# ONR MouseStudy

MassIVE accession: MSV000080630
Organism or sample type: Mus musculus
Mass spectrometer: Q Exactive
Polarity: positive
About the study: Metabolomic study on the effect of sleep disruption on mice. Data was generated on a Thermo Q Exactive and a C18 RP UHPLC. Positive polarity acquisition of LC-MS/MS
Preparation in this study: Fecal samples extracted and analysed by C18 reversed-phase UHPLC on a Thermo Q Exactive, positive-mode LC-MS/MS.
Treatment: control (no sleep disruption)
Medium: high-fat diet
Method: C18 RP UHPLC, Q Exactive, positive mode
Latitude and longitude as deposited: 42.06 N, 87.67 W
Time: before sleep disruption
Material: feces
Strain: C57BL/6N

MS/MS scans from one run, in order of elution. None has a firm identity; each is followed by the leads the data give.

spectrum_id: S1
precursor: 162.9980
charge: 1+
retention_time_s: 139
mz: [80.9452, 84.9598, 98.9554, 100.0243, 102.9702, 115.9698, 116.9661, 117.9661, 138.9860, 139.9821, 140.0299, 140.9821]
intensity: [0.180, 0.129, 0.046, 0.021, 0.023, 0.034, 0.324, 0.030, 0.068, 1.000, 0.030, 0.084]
Reads as inorganic or metal-containing ion.

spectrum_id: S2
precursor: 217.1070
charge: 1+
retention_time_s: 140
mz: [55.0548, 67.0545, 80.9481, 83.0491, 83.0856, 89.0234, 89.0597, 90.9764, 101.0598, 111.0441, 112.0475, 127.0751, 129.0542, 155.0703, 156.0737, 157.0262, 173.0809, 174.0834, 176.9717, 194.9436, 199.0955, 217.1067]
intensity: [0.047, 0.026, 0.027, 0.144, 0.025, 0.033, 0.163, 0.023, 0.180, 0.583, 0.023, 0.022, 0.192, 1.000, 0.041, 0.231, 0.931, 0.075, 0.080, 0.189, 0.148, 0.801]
Tentatively Lactone G (AA-DEG), O=C1CCCCC(=O)OCCOCCO1 (C10H16O5, [M+H]+).
Structure candidates for C10H16O5 [M+H]+, most likely first: 0.62 Lactone G (AA-DEG), O=C1CCCCC(=O)OCCOCCO1; 0.38 none of these
Fragment ions: 217.1067: C10H17O5+ precursor; 173.0809: C8H13O4+ loss of C2H4O; 155.0703: C8H11O3+ loss of C2H6O2; 129.0542: C6H9O3+ loss of C4H8O2; 111.0441: C6H7O2+; 101.0598: C5H9O2+; 89.0597: C4H9O2+; 83.0491: C5H7O+; 55.0548: C4H7+

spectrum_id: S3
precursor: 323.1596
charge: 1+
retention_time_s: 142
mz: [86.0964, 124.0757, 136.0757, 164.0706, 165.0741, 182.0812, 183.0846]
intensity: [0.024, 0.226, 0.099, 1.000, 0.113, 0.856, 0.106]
Ion formula probably C16H23N2O5+.
Fragment ions: 182.0812: C9H12NO3+; 164.0706: C9H10NO2+; 136.0757: C8H10NO+; 124.0757: C7H10NO+

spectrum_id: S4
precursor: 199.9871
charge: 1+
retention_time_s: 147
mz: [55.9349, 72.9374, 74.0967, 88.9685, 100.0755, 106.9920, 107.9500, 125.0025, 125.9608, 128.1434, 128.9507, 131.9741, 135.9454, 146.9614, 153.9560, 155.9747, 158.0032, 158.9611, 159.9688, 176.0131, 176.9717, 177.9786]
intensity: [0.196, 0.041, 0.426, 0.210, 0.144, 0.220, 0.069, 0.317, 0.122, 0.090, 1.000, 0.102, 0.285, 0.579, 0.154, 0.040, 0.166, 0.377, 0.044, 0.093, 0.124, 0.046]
Reads as inorganic or metal-containing ion.

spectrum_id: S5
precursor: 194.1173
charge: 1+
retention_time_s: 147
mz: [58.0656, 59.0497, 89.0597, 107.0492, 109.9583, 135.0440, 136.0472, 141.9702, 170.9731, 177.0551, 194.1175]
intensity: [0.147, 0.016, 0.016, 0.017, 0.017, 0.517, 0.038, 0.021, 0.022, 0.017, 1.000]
Tentatively (4-carboxyphenyl)methyl-trimethylazanium, C[N+](C)(C)Cc1ccc(C(=O)O)cc1 (C11H16NO2, [M]+).
Structure candidates for C11H16NO2 [M]+, most likely first: 0.56 (4-carboxyphenyl)methyl-trimethylazanium, C[N+](C)(C)Cc1ccc(C(=O)O)cc1; 0.06 (3-carboxyphenyl)methyl-trimethylazanium, C[N+](C)(C)Cc1cccc(C(=O)O)c1; 0.38 none of these
Fragment ions: 194.1175: C11H16NO2+ precursor; 135.0440: C8H7O2+ loss of C3H9N; 58.0656: C3H8N+

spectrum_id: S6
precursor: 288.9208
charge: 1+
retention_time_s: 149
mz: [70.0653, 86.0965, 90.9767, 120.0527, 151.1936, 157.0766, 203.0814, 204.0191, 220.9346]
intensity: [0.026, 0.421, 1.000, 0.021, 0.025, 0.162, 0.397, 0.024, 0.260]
By mass alone: 86.0965 C5H12N+. Possible markers: 86.0965 (leucine or isoleucine immonium). No formula scored well. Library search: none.

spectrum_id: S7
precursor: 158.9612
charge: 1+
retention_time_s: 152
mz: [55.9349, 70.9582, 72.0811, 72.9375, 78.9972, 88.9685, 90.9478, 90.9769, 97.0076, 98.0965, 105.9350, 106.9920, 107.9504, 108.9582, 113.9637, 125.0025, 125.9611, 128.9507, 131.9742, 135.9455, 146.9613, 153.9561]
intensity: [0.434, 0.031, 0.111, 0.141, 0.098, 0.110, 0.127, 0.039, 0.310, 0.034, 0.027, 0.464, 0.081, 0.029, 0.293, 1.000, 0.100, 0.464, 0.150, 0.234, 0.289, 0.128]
Reads as inorganic or metal-containing ion.

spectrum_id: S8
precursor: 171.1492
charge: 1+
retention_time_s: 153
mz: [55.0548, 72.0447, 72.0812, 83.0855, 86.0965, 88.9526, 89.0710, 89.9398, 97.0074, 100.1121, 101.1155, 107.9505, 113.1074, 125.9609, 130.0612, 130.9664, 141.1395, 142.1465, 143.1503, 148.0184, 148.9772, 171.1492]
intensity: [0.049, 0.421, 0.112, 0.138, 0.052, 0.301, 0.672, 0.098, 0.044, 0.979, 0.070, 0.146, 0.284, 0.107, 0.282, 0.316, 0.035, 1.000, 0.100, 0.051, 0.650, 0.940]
C9H19N2O+; most likely C9H18N2O as [M+H]+. No structure assigned.
Structure candidates for C9H18N2O [M+H]+, most likely first: 0.32 3-Cyclohexyl-1,1-dimethylurea, CN(C)C(=O)NC1CCCCC1; 0.04 1-Cyclohexyl-3-ethylurea, CCNC(=O)NC1CCCCC1; 0.64 none of these
Fragment ions: 171.1492: C9H19N2O+ precursor; 113.1074: C6H13N2+ loss of C3H6O; 100.1121: C6H14N+ loss of C3H5NO; 89.0710: C3H9N2O+ loss of C6H10; 86.0965: C5H12N+ loss of C4H7NO; 83.0855: C6H11+ loss of C3H8N2O; 72.0812: C4H10N+ loss of C5H9NO; 72.0447: C3H6NO+ loss of C6H13N; 55.0548: C4H7+

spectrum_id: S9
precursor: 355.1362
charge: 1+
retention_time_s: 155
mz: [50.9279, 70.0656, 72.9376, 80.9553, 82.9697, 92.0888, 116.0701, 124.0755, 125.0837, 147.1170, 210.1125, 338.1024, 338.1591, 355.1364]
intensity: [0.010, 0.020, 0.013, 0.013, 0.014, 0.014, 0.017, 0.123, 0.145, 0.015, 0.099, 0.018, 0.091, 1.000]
By mass alone: 147.1170 C11H15+, 116.0701 C5H10NO2+, 70.0656 C4H8N+. No formula scored well. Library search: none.

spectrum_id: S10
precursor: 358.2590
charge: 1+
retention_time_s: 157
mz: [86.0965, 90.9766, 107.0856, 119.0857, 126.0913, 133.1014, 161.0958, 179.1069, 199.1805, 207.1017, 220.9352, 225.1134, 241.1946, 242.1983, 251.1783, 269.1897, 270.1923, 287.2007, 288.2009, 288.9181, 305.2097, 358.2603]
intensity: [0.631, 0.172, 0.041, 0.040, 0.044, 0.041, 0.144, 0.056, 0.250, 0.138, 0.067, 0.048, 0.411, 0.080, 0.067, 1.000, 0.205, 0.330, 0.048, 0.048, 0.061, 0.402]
By mass alone: 86.0965 C5H12N+. Possible markers: 86.0965 (leucine or isoleucine immonium). Formula candidates: C19H36NO5+ (score 0.39, explains 55%). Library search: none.

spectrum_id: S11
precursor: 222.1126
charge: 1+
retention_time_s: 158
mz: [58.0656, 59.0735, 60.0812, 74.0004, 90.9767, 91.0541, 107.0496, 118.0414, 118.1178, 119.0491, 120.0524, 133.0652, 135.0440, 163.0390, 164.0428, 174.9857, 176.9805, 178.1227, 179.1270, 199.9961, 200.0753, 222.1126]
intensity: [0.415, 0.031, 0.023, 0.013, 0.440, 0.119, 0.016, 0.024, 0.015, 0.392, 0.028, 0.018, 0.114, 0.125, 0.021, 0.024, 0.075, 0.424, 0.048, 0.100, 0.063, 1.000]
Composition C12H16NO3+; not identified further.
Structure candidates for C12H16NO3 [M]+, most likely first: 0.09 C[N+](C)(C)CC(=O)c1ccc(C(=O)O)cc1 (in silico); 0.07 C[N+](C)(C)C(C(=O)O)C(=O)c1ccccc1 (in silico); 0.84 none of these
Fragment ions: 222.1126: C12H16NO3+ precursor; 178.1227: C11H16NO+ loss of CO2; 163.0390: C9H7O3+ loss of C3H9N; 135.0440: C8H7O2+ loss of C4H9NO; 133.0652: C9H9O+ loss of C3H7NO2; 119.0491: C8H7O+; 91.0541: C7H7+; 60.0812: C3H10N+; 58.0656: C3H8N+

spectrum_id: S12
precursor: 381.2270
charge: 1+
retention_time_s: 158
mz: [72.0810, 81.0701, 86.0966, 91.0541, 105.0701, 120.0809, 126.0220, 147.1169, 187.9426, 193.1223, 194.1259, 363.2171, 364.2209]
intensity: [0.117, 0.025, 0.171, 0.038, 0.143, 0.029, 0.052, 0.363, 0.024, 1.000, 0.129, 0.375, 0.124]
Neutral losses: H2O to 363.2171. By mass alone: 147.1169 C11H15+, 105.0701 C8H9+, 86.0966 C5H12N+, 72.0810 C4H10N+. Possible markers: 86.0966 (leucine or isoleucine immonium). No formula scored well. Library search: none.

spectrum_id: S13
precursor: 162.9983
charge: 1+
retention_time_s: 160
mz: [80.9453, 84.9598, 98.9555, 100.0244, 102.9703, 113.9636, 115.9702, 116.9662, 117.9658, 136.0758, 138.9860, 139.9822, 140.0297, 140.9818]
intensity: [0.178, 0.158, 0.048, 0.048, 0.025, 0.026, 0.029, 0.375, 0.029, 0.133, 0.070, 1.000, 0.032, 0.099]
Reads as inorganic or metal-containing ion.

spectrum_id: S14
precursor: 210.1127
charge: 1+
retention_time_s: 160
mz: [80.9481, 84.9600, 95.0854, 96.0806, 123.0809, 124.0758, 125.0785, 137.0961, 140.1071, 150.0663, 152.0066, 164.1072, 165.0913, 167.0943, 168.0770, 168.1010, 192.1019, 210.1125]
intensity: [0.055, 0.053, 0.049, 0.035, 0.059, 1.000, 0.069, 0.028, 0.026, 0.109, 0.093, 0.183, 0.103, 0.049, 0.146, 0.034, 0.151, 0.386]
C11H16NO3+; most likely C11H15NO3 as [M+H]+. No structure assigned.
Fragment ions: 210.1125: C11H16NO3+ precursor; 192.1019: C11H14NO2+ loss of H2O; 165.0913: C10H13O2+ loss of CH3NO; 164.1072: C10H14NO+ loss of CH2O2; 124.0758: C7H10NO+ loss of C4H6O2; 123.0809: C8H11O+ loss of C3H5NO2; 95.0854: C7H11+

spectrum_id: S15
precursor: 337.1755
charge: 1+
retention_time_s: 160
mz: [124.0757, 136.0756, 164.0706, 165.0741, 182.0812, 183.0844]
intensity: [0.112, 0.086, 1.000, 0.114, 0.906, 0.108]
Formula candidates: C17H25N2O5+ (score 0.60, explains 77%). Under C17H25N2O5+: assigned ions: 182.0812 C9H12NO3+, 164.0706 C9H10NO2+, 136.0756 C8H10NO+, 124.0757 C7H10NO+. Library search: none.
